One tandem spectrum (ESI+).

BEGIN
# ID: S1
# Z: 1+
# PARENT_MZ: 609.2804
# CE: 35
577.2748 23 / 448.2394 93 /
436.1699 14 / 397.1567 100 "C18H25N2O8+" /
368.2753 10 / 365.2018 15 "C26H25N2+" /
236.1837 8 "C11H26NO4+" / 195.0837 15
END
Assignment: Likely Reserpine, COC(=O)C1C2CC3c4[nH]c5cc(OC)ccc5c4CCN3CC2CC(OC(=O)c2cc(OC)c(OC)c(OC)c2)C1OC (C33H40N2O9, [M+H]+). This scan alone may not settle the call. RT 3376 s.
Chance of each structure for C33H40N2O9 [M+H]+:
- Reserpine, COC(=O)C1C2CC3c4[nH]c5cc(OC)ccc5c4CCN3CC2CC(OC(=O)c2cc(OC)c(OC)c(OC)c2)C1OC: 82%
- Methoserpidine, COC(=O)C1C2CC3c4[nH]c5ccc(OC)cc5c4CCN3CC2CC(OC(=O)c2cc(OC)c(OC)c(OC)c2)C1OC: 3%
- none of these: 15%

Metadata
Species named by the depositors: Cucurbita maxima
Mass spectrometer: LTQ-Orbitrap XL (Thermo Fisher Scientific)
Sample: organism: Cucurbita maxima; isolate: KDRI2022_SE67_CM0001; tissue: fruit; treatment: boiled
Dataset: LC-MS analysis of boiled squash
